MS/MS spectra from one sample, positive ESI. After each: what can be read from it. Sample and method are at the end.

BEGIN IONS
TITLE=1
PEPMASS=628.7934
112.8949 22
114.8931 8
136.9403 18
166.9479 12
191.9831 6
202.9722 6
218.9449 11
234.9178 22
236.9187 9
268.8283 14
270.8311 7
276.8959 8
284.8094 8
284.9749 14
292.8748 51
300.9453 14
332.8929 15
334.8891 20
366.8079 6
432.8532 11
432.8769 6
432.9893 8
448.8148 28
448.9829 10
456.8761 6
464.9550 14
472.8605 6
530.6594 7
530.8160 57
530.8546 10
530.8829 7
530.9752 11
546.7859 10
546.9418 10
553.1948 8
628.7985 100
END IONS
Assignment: Likely inorganic or metal-containing ion. Observed at 0.4 min.

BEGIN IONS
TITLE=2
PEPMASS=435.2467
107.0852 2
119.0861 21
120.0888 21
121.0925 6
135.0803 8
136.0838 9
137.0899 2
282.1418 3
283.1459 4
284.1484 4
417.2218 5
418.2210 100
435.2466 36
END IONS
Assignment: Neutral losses: NH3 to 418.2210. By mass alone: 119.0861 C9H11+. Observed at 0.6 min.

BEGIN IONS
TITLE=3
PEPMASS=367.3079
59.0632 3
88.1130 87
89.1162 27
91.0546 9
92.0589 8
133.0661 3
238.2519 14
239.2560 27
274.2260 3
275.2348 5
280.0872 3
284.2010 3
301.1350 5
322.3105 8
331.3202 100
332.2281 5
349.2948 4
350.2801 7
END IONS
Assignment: By mass alone: 91.0546 C7H7+, 88.1130 C5H14N+. Observed at 1.0 min.

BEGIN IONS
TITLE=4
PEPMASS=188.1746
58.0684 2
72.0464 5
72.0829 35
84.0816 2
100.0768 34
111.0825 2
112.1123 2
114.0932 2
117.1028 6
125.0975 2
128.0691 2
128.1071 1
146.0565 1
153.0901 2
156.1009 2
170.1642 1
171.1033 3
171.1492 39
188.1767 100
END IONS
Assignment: Tentatively N8-Acetylspermidine, CC(=O)NCCCCNCCCN or a related isomer (C9H21N3O, [M+H]+). This scan alone may not settle the call. Observed at 0.5 min.
Peak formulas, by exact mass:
- 188.1767 C9H22N3O+ (precursor)
- 171.1492 C9H19N2O+ (loss of NH3)
- 117.1028 C5H13N2O+ (loss of C4H9N)
- 112.1123 C7H14N+ (loss of C2H8N2O)
- 100.0768 C5H10NO+ (loss of C4H12N2)
- 84.0816 C5H10N+
Ranked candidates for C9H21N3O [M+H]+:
- N1-Acetylspermidine, CC(=O)NCCCNCCCCN: 0.30
- N8-Acetylspermidine, CC(=O)NCCCCNCCCN: 0.05
- other: 0.65

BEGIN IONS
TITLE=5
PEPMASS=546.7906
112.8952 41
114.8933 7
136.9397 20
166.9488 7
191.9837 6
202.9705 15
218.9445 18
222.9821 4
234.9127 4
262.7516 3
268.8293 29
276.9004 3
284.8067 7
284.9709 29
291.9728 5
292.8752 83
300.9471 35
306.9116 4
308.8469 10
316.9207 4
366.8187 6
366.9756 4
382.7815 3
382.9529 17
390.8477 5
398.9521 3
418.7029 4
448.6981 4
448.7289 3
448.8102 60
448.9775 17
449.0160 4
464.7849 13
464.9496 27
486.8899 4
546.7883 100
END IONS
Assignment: Likely inorganic or metal-containing ion. Observed at 0.4 min.

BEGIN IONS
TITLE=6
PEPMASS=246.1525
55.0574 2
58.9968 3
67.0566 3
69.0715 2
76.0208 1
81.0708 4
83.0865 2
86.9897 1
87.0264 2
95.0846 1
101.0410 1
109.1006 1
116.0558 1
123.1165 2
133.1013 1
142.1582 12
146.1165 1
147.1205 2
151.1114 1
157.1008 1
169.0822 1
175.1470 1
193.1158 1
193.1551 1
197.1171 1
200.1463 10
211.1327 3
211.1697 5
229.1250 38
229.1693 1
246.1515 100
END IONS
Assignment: [M+H]+ of C12H23NO2S; best candidate, uncertain: 2-octyl-1,3-thiazolidine-4-carboxylic acid, CCCCCCCCC1NC(C(=O)O)CS1. Observed at 0.5 min.
Peak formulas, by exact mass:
- 246.1515 C12H24NO2S+ (precursor)
- 229.1250 C12H21O2S+ (loss of NH3)
- 200.1463 C11H22NS+ (loss of CH2O2)
- 147.1205 C8H19S+ (loss of C4H5NO2)
- 142.1582 C9H20N+
- 123.1165 C9H15+
- 87.0264 C4H7S+
- 83.0865 C6H11+
- 81.0708 C6H9+
Ranked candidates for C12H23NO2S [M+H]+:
- 2-octyl-1,3-thiazolidine-4-carboxylic acid, CCCCCCCCC1NC(C(=O)O)CS1: 0.67
- other: 0.33

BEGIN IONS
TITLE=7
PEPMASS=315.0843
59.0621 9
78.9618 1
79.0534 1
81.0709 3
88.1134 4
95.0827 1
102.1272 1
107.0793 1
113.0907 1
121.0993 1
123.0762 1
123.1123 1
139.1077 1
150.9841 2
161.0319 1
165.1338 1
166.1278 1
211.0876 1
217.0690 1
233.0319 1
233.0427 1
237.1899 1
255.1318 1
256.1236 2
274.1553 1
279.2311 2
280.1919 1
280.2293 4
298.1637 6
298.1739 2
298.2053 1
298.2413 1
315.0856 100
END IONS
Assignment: By mass alone: 102.1272 C6H16N+, 81.0709 C6H9+. Observed at 0.5 min.

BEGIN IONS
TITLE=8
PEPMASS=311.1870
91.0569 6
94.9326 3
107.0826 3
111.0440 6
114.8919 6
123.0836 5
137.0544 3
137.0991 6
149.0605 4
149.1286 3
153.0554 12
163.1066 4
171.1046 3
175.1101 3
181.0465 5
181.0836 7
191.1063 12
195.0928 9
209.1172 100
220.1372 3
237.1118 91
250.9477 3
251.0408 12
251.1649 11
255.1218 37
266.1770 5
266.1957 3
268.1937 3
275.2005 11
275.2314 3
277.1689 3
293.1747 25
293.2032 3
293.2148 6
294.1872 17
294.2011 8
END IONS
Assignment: Best ion formula, uncertain: C17H27O5+. Observed at 0.5 min.
Peak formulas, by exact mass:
- 293.1747 C17H25O4+ (loss of H2O)
- 255.1218 C13H19O5+ (loss of C4H8)
- 251.1649 C15H23O3+ (loss of C2H4O2)
- 237.1118 C13H17O4+ (loss of C4H10O)
- 209.1172 C12H17O3+
- 191.1063 C12H15O2+
- 153.0554 C8H9O3+
- 111.0440 C6H7O2+

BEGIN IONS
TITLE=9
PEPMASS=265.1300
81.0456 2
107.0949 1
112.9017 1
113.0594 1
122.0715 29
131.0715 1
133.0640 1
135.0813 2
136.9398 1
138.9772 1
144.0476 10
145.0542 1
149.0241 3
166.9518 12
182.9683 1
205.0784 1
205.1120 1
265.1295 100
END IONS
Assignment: By mass alone: 135.0813 C9H11O+, 81.0456 C4H5N2+. Observed at 0.5 min.

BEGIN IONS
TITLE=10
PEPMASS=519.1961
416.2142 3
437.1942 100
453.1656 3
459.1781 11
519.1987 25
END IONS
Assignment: Best ion formula, uncertain: C24H28N6NaO6+. Another ion of the same compound would help confirm this. Observed at 0.7 min.

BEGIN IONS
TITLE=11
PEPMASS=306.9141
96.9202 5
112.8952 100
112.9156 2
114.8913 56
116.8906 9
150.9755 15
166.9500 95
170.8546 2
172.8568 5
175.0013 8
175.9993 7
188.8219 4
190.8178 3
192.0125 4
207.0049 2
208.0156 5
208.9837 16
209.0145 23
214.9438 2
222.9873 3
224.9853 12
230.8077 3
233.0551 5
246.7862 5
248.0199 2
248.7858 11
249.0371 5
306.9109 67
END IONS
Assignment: Likely inorganic or metal-containing ion. Observed at 0.4 min.

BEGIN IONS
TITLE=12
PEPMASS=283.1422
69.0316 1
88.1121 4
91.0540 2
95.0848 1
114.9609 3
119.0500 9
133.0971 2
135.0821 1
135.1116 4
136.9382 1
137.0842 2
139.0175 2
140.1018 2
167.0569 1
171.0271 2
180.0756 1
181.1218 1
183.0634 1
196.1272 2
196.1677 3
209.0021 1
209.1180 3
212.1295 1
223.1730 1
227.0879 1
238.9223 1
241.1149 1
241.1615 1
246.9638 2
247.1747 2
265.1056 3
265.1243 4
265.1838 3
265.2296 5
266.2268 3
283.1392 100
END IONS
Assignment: Neutral losses: C6H10O4 to 137.0842. By mass alone: 133.0971 C5H13N2O2+, 91.0540 C7H7+, 88.1121 C5H14N+. Possible markers: 91.0540 (benzyl or tropylium). Observed at 0.5 min.

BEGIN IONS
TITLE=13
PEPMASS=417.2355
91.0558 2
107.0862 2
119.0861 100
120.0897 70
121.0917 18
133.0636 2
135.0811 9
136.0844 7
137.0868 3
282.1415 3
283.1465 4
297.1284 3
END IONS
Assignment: By mass alone: 135.0811 C9H11O+, 119.0861 C9H11+. Observed at 0.6 min.

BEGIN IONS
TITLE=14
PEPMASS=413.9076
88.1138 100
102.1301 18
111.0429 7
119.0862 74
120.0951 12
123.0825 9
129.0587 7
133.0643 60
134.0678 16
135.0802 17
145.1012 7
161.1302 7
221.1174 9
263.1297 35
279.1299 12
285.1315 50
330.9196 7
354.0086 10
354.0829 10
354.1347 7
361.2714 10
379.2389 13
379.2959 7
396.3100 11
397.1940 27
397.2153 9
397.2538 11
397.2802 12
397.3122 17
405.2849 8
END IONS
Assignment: By mass alone: 145.1012 C11H13+, 119.0862 C9H11+. Observed at 0.7 min.

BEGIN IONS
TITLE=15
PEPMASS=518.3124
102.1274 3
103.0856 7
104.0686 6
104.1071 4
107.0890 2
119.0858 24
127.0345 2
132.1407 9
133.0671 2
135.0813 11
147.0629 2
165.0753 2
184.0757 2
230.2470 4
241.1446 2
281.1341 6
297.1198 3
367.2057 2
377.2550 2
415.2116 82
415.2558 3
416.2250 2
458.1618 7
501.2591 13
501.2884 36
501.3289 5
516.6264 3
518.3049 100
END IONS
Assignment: Neutral losses: NH3 to 501.2884. By mass alone: 135.0813 C9H11O+, 119.0858 C9H11+, 104.1071 C5H14NO+. Observed at 0.8 min.

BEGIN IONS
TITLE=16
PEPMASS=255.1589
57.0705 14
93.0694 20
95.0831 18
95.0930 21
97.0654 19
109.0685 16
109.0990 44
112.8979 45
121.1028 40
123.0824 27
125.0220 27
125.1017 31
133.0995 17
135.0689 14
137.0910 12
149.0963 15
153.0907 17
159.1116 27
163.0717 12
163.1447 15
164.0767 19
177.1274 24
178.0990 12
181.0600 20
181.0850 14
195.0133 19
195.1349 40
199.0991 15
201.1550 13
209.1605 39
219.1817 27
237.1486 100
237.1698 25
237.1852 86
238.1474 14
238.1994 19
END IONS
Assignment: Neutral losses: H2O to 237.1486, HCl to 219.1817. By mass alone: 97.0654 C6H9O+, 93.0694 C7H9+, 57.0705 C4H9+. Observed at 0.5 min.

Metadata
Species: Homo sapiens
Strain: HuH-7_Lok
Material: HuH-7_Lok liver cell line cells
Dose: 200 µM oleate for 24 h
Treatment: BSA-oleate
Medium: delipidated serum DMEM
Genotype: PNPLA3 knockdown (shRNA)
Dataset: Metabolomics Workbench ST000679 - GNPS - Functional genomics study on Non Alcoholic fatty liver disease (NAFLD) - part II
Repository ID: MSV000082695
